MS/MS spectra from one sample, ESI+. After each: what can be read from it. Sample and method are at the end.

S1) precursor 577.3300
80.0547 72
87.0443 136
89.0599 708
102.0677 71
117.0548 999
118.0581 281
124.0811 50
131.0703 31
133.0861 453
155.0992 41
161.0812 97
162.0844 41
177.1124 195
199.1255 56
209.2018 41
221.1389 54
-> Low-mass fragments fit 161.0812 C7H13O4+, 133.0861 C6H13O3+, 117.0548 C5H9O3+, 89.0599 C4H9O2+, 87.0443 C4H7O2+. Often a marker: 133.0861 (polyethylene glycol unit), 89.0599 (polyethylene glycol unit); isomers are possible. Elutes at 5.8 min.

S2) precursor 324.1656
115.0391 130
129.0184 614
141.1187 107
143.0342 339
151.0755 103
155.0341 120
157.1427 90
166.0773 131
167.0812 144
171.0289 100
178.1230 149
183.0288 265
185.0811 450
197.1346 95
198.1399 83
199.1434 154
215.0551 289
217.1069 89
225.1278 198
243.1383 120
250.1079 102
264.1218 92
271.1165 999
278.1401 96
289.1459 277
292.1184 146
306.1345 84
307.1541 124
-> Ion C13H26NO8+, likely [M+NH4]+ of C13H22O8; structure open. Elutes at 5.9 min.

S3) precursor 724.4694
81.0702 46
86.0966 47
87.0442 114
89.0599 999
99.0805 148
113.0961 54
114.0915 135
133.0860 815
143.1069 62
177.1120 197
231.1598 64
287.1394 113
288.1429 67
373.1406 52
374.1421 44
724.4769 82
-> Ion C32H70NO16+, likely [M+NH4]+ of C32H66O16; structure open. Likely class: Organooxygen compounds. Elutes at 5.8 min.
Peak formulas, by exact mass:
- 724.4769: C32H70NO16+ precursor
- 231.1598: C12H23O4+
- 177.1120: C8H17O4+
- 143.1069: C8H15O2+
- 133.0860: C6H13O3+
- 113.0961: C7H13O+
- 99.0805: C6H11O+
- 89.0599: C4H9O2+
- 87.0442: C4H7O2+
- 81.0702: C6H9+

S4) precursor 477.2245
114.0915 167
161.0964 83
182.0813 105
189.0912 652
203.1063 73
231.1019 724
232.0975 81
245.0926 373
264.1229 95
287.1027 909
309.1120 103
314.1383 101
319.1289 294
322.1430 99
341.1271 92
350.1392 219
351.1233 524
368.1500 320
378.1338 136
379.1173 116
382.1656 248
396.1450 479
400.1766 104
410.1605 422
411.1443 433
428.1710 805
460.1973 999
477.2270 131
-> Losses from the precursor: NH3 to 460.1973. Ranked ion formulas (unconfirmed): C24H33N2O8+ (89% of fragment height); C19H38N2NaO8S+ (92% of fragment height). Assuming C24H33N2O8+: assigned ions: 460.1973 C24H30NO8+, 428.1710 C23H26NO7+, 410.1605 C23H24NO6+, 400.1766 C22H26NO6+, 396.1450 C22H22NO6+, 382.1656 C22H24NO5+, 378.1338 C22H20NO5+, 368.1500 C21H22NO5+, 351.1233 C21H19O5+, 350.1392 C21H20NO4+, 319.1289 C16H19N2O5+, 314.1383 C18H20NO4+, 287.1027 C15H15N2O4+, 264.1229 C14H18NO4+, 245.0926 C13H13N2O3+, 232.0975 C13H14NO3+, 231.1019 C14H15O3+, 203.1063 C13H15O2+, 189.0912 C12H13O2+, 182.0813 C9H12NO3+, 161.0964 C11H13O+, 114.0915 C6H12NO+. Elutes at 5.8 min.

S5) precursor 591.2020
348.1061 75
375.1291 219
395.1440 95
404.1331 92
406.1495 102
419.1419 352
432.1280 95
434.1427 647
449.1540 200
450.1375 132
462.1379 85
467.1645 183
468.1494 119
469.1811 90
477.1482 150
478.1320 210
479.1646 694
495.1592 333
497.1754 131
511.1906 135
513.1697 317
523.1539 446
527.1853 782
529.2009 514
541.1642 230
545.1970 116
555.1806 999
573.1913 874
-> Losses from the precursor: H2O to 573.1913, 2 H2O to 555.1806, CH2O2 to 545.1970, CH2O2 + H2O to 527.1853. Ranked ion formulas (unconfirmed): C22H36N2NaO15+ (100% of fragment height); C28H35N2O10S+ (100% of fragment height). If right, neutral C22H36N2O15, [M+Na]+. Assuming C22H36N2NaO15+: fragments: 573.1913 C22H34N2NaO14+, 545.1970 C21H34N2NaO13+, 529.2009 C21H34N2NaO12+, 527.1853 C21H32N2NaO12+, 513.1697 C20H30N2NaO12+, 511.1906 C21H32N2NaO11+, 467.1645 C19H28N2NaO10+, 419.1419 C14H27O14+, 404.1331 C20H22NO8+, 395.1440 C16H24N2NaO8+, 375.1291 C16H23O10+, 348.1061 C15H19NNaO7+. Elutes at 5.9 min.

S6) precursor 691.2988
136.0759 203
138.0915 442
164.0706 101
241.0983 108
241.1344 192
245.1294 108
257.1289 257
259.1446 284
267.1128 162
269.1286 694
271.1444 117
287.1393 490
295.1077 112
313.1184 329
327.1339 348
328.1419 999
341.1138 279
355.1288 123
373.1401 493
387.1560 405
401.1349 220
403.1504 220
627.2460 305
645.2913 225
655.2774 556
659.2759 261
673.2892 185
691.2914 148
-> Losses from the precursor: H2O to 673.2892, 2 H2O to 655.2774. Low-mass fragments fit 138.0915 C8H12NO+, 136.0759 C8H10NO+. Often a marker: 136.0759 (tyrosine immonium); isomers are possible. Ranked ion formulas (unconfirmed): C36H43N4O10+ (96% of fragment height). Elutes at 5.7 min.

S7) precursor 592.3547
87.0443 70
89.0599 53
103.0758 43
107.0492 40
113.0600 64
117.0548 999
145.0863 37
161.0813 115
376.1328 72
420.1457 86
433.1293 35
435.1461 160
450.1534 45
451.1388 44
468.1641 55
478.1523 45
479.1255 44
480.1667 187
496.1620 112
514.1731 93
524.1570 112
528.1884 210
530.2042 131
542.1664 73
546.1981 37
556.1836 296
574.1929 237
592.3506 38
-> Tentatively COC(=O)COCCOCCOCCOCCOCCOCCOCCOCCOCCOCCOCCO or a related isomer (C25H50O14, [M+NH4]+). Much of the strong signal is not assigned to this ion. Elutes at 5.9 min.

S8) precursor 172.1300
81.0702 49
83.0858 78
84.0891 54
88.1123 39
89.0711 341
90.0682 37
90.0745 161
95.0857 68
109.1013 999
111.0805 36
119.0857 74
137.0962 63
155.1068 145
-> No confident match or formula. Elutes at 5.8 min.

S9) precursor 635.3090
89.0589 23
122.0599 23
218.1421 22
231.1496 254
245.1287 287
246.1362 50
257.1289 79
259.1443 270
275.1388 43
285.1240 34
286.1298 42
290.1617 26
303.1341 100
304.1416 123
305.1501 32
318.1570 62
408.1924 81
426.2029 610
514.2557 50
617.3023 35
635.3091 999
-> Ranked ion formulas (unconfirmed): C34H43N4O8+ (97% of fragment height). Elutes at 5.9 min.

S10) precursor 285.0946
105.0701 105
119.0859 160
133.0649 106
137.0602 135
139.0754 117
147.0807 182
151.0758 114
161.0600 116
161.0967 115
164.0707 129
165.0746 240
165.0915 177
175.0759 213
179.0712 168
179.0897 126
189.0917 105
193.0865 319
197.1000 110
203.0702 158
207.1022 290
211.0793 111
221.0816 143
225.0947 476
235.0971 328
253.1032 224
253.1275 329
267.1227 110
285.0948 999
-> The ion is C11H18NaO7+. Another ion of the same compound would help confirm this. Elutes at 5.8 min.

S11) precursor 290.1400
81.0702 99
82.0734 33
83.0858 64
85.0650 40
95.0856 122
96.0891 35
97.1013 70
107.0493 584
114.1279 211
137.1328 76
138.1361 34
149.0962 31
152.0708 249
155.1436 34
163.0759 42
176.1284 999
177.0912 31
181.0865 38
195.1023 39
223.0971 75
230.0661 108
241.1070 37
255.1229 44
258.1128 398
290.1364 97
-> Losses from the precursor: CH4O to 258.1128. Low-mass fragments fit 152.0708 C8H10NO2+, 137.1328 C10H17+, 107.0493 C7H7O+, 97.1013 C7H13+, 95.0856 C7H11+, 83.0858 C6H11+, 81.0702 C6H9+. Ranked ion formulas (unconfirmed): C16H20NO4+ (84% of fragment height). Elutes at 5.7 min.

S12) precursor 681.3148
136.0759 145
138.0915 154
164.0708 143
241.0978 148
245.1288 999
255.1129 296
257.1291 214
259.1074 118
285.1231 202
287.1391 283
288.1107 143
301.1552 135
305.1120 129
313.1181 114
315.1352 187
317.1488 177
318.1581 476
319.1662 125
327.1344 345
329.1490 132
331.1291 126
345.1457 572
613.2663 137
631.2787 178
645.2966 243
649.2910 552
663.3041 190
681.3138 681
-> Losses from the precursor: H2O to 663.3041. Low-mass fragments fit 138.0915 C8H12NO+, 136.0759 C8H10NO+. Ranked ion formulas (unconfirmed): C38H46N2NaO8+ (100% of fragment height). Elutes at 5.9 min.

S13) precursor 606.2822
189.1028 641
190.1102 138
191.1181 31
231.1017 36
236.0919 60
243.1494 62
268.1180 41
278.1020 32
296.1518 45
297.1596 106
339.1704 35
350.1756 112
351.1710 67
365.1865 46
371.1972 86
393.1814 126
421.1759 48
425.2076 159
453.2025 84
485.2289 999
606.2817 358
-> Best ion formula, uncertain: C33H40N3O8+. Elutes at 5.9 min.
Peak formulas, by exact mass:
- 606.2817: C33H40N3O8+ precursor
- 485.2289: C26H33N2O7+
- 453.2025: C25H29N2O6+
- 425.2076: C24H29N2O5+
- 421.1759: C24H25N2O5+
- 393.1814: C23H25N2O4+
- 371.1972: C21H27N2O4+
- 365.1865: C22H25N2O3+
- 351.1710: C21H23N2O3+
- 350.1756: C22H24NO3+
- 297.1596: C18H21N2O2+
- 268.1180: C13H18NO5+
- 243.1494: C15H19N2O+
- 236.0919: C12H14NO4+
- 190.1102: C11H14N2O+•
- 189.1028: C11H13N2O+

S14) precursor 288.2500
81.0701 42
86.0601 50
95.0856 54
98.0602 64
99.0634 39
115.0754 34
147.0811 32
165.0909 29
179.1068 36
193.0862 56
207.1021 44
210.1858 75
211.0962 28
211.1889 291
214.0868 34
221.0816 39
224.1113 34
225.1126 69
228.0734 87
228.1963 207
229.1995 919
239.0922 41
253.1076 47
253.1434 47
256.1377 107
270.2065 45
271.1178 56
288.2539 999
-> Low-mass fragments fit 86.0601 C4H8NO+. Elutes at 5.8 min.

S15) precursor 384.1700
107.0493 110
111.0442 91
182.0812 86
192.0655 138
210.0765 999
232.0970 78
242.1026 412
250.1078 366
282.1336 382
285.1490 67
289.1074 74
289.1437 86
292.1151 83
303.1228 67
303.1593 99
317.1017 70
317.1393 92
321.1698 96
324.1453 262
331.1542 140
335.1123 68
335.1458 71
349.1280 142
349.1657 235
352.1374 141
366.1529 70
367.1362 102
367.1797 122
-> Likely metal adduct ion. A better scan would help confirm this. Elutes at 5.9 min.

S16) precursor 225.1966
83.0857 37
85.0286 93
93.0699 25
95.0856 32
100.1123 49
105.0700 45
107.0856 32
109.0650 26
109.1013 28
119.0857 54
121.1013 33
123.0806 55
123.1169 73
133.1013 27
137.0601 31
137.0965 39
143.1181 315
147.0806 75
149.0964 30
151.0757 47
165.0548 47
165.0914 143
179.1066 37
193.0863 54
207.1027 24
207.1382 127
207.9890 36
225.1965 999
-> Ion C13H25N2O+, likely [M+H]+ of C13H24N2O; structure open. A better scan would help confirm this. Elutes at 5.9 min.
Peak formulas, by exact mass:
- 225.1965: C13H25N2O+ precursor
- 143.1181: C7H15N2O+
- 137.0965: C9H13O+
- 133.1013: C10H13+
- 123.1169: C9H15+
- 123.0806: C8H11O+
- 121.1013: C9H13+
- 119.0857: C9H11+
- 109.1013: C8H13+
- 109.0650: C7H9O+
- 107.0856: C8H11+
- 105.0700: C8H9+
- 100.1123: C6H14N+
- 95.0856: C7H11+
- 93.0699: C7H9+
- 83.0857: C6H11+

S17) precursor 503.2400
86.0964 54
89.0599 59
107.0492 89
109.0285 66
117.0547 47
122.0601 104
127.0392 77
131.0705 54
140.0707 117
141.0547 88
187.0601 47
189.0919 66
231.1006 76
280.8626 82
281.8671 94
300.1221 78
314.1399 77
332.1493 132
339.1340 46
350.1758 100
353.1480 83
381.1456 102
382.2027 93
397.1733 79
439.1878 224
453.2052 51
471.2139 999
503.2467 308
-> Losses from the precursor: CH4O to 471.2139. Low-mass fragments fit 141.0547 C7H9O3+, 140.0707 C7H10NO2+, 131.0705 C6H11O3+, 127.0392 C6H7O3+, 122.0601 C7H8NO+, 109.0285 C6H5O2+, 107.0492 C7H7O+, 89.0599 C4H9O2+, 86.0964 C5H12N+. Ranked ion formulas (unconfirmed): C26H35N2O8+ (83% of fragment height). Elutes at 5.9 min.

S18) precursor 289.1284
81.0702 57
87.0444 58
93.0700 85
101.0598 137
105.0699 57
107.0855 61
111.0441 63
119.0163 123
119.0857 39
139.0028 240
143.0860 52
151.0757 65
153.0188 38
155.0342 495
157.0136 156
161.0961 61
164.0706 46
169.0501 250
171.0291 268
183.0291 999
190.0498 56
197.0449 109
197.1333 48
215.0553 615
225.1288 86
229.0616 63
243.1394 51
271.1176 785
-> Best ion formula, uncertain: C13H21O7+. Elutes at 5.9 min.
Peak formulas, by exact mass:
- 271.1176: C13H19O6+
- 215.0553: C9H11O6+
- 171.0291: C7H7O5+
- 169.0501: C8H9O4+
- 161.0961: C11H13O+
- 157.0136: C6H5O5+
- 155.0342: C7H7O4+
- 151.0757: C9H11O2+
- 143.0860: C11H11+
- 111.0441: C6H7O2+
- 107.0855: C8H11+
- 105.0699: C8H9+
- 101.0598: C5H9O2+
- 93.0700: C7H9+
- 87.0444: C4H7O2+
- 81.0702: C6H9+

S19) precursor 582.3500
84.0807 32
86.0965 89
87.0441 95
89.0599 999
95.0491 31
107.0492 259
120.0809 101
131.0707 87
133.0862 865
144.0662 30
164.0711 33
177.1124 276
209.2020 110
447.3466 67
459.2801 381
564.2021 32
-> Low-mass fragments fit 133.0862 C6H13O3+, 131.0707 C6H11O3+, 120.0809 C8H10N+, 107.0492 C7H7O+, 89.0599 C4H9O2+, 87.0441 C4H7O2+, 86.0965 C5H12N+. Often a marker: 133.0862 (polyethylene glycol unit), 89.0599 (polyethylene glycol unit); isomers are possible. Elutes at 5.8 min.

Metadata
Source given for the study: environmental samples
Acquired on: Q Exactive
Extract: solid-phase extraction (PPL)
Material: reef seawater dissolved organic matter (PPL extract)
Setting: coral reef, Moorea
Study: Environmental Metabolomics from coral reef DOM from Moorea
